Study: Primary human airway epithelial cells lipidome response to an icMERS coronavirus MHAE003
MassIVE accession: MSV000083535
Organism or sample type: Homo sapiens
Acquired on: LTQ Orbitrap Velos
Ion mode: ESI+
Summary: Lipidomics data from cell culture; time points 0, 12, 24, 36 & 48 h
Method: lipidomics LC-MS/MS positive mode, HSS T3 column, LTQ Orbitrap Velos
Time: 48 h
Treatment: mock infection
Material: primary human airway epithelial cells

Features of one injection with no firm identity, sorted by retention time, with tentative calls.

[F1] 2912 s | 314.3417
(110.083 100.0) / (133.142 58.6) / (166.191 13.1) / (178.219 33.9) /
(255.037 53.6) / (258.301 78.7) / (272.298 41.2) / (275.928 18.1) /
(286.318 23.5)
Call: Ion formula probably C20H44NO+. A better scan would help confirm this. Much of the strong signal is not assigned to this ion.

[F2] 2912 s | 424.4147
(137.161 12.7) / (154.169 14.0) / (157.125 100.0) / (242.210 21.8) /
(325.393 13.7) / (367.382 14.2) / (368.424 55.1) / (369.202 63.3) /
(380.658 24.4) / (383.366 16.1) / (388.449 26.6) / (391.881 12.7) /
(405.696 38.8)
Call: Ion formula probably C27H54NO2+. A better scan would help confirm this. Much of the strong signal is not assigned to this ion.

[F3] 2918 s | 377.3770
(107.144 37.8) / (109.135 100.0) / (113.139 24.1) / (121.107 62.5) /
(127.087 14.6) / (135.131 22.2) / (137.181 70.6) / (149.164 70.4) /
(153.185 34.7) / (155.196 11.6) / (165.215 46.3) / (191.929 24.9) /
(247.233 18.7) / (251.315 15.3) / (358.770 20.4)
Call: Ion formula probably C26H49O+. A better scan would help confirm this. Much of the strong signal is not assigned to this ion.

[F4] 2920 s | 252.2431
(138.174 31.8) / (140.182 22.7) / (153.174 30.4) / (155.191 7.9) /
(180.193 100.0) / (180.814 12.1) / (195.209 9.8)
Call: Ion formula C15H30N3+; adduct and structure open. A better scan would help confirm this. Much of the strong signal is not assigned to this ion.

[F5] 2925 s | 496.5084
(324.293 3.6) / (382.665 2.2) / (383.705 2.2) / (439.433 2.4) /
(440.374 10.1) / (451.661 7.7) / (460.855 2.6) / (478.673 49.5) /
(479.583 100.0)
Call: Ion formula probably C32H66NO2+. A better scan would help confirm this. Much of the strong signal is not assigned to this ion.

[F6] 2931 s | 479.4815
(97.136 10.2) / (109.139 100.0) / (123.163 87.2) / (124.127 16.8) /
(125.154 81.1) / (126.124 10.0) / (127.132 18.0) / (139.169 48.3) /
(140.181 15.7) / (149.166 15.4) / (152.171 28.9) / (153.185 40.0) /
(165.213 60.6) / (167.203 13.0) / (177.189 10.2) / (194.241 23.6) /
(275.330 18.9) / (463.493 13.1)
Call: Ion formula probably C32H63O2+. Another ion of the same compound would help confirm this. Much of the strong signal is not assigned to this ion.

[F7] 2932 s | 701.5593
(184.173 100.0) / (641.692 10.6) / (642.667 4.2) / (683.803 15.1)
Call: Ion formula C39H78N2O6P+; adduct and structure open. A better scan would help confirm this. Much of the strong signal is not assigned to this ion.

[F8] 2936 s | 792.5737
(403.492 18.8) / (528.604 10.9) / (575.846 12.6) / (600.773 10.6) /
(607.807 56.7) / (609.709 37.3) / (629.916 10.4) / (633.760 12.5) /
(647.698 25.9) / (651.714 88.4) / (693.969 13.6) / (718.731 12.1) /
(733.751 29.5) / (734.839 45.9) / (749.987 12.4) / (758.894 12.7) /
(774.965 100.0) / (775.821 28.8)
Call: Ion formula probably C42H83NO10P+. Much of the strong signal is not assigned to this ion.

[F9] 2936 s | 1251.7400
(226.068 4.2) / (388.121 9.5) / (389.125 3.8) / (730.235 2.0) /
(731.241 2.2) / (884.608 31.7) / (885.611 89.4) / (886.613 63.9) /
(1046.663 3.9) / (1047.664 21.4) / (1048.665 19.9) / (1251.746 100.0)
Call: Ion formula probably C60H110N2NaO23+. The selected precursor is its M+2 isotope peak.

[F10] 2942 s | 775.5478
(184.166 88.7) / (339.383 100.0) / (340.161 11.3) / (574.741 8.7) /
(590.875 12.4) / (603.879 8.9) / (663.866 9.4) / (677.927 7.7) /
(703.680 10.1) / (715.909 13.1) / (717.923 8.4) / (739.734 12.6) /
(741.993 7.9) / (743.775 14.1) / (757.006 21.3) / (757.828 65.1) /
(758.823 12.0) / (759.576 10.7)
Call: Ion formula probably C42H80O10P+. A better scan would help confirm this. Much of the strong signal is not assigned to this ion.

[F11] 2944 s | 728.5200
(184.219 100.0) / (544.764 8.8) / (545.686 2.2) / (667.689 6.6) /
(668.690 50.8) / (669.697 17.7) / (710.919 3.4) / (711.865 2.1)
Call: Ion formula probably C40H75NO8P+.

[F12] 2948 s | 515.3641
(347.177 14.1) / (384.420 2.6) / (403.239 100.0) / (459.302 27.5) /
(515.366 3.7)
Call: [M+H]+ of C32H51O3P; a weak lead is Irgafos 38, CCOP(Oc1c(C)cc(C(C)(C)C)cc1C(C)(C)C)Oc1c(C)cc(C(C)(C)C)cc1C(C)(C)C or something close to it. Likely class: Benzene and substituted derivatives.
Chance of each structure for C32H51O3P [M+H]+: Irgafos 38, CCOP(Oc1c(C)cc(C(C)(C)C)cc1C(C)(C)C)Oc1c(C)cc(C(C)(C)C)cc1C(C)(C)C (0.21); CCCCOP(Oc1ccc(C(C)(C)C)cc1C(C)(C)C)Oc1ccc(C(C)(C)C)cc1C(C)(C)C (in silico) (0.07); tert-butyl bis(2,4-ditert-butylphenyl) phosphite, CC(C)(C)OP(Oc1ccc(C(C)(C)C)cc1C(C)(C)C)Oc1ccc(C(C)(C)C)cc1C(C)(C)C (0.07); none of these (0.65)
Fragment ions: 347.177 C20H28O3P+; 403.239 C24H36O3P+; 459.302 C28H44O3P+; 515.366 C32H52O3P+ (precursor)

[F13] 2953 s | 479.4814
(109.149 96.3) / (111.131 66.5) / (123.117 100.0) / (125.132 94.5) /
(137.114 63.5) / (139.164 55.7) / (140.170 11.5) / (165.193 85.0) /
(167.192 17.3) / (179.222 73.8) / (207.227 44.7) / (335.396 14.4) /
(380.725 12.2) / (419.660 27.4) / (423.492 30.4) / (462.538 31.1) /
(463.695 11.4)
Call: Ion formula probably C32H63O2+. Much of the strong signal is not assigned to this ion.

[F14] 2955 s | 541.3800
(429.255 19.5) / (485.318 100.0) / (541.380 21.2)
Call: Ion formula probably C34H54O3P+.
Fragment ions: 429.255 C26H38O3P+; 485.318 C30H46O3P+; 541.380 C34H54O3P+ (precursor)

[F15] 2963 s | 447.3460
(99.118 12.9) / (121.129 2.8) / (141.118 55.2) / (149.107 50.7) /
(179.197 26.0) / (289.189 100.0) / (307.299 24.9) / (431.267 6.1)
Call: Ion formula probably C28H47O4+. A better scan would help confirm this. Much of the strong signal is not assigned to this ion.

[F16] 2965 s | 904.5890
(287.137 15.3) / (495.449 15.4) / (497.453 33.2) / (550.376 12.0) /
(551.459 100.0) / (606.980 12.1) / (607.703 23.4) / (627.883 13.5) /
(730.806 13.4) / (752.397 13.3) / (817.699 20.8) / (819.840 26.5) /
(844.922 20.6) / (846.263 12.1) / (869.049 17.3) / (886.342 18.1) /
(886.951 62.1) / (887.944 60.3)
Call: Ion formula probably C47H87NO13P+. Much of the strong signal is not assigned to this ion.

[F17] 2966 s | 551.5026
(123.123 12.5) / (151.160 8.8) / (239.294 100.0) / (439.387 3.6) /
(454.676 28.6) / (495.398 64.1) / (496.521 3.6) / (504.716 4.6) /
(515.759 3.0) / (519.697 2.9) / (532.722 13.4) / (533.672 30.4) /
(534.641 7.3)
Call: Ion formula C35H67O4+; adduct and structure open. A better scan would help confirm this.

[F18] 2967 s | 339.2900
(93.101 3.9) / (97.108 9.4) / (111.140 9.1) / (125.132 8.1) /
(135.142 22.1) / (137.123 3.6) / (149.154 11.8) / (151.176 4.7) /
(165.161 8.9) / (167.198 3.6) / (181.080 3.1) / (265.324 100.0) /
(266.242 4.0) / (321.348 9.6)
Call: Ion formula probably C21H39O3+. A better scan would help confirm this. Much of the strong signal is not assigned to this ion.

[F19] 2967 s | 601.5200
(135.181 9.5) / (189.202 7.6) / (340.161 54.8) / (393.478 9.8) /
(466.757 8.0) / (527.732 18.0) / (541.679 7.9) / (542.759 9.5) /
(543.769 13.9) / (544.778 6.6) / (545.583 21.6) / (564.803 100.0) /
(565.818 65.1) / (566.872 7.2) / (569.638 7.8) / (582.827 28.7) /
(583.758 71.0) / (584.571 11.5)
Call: Ion formula probably C39H69O4+. A better scan would help confirm this. Much of the strong signal is not assigned to this ion.

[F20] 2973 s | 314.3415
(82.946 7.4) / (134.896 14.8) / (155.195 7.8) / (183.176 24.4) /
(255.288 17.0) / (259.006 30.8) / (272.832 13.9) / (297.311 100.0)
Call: Ion formula probably C20H44NO+. Much of the strong signal is not assigned to this ion.

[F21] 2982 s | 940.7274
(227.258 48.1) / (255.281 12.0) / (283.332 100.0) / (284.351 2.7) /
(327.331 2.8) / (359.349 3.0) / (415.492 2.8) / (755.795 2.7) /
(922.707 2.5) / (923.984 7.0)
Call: Ion formula C50H102NO14+; adduct and structure open. A better scan would help confirm this. Much of the strong signal is not assigned to this ion.

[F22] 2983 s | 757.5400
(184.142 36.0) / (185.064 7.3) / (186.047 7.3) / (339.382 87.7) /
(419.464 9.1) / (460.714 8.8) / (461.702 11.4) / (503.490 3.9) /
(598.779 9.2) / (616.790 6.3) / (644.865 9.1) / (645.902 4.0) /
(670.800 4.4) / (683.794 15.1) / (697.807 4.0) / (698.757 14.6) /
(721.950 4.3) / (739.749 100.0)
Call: Ion formula probably C42H78O9P+. A better scan would help confirm this. Much of the strong signal is not assigned to this ion.

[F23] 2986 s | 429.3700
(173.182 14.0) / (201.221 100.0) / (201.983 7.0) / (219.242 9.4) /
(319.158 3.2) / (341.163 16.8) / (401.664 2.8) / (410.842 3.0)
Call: Ion formula probably C29H49O2+. A better scan would help confirm this.
Fragment ions: 201.221 C13H29O+

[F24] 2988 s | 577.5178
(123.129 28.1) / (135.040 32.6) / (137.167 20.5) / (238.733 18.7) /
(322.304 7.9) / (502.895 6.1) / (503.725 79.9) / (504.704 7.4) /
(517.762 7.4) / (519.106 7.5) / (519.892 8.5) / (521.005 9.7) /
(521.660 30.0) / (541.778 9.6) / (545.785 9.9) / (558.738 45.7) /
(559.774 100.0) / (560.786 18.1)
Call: Ion formula C37H69O4+; adduct and structure open. A better scan would help confirm this.

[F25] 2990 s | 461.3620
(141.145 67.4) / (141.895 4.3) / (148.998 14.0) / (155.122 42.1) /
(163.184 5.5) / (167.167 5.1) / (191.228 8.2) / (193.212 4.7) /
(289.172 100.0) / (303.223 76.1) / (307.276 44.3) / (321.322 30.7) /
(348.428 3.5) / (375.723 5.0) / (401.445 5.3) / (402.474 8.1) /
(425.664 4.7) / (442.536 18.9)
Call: Ion formula C29H49O4+; adduct and structure open. A better scan would help confirm this. Much of the strong signal is not assigned to this ion.
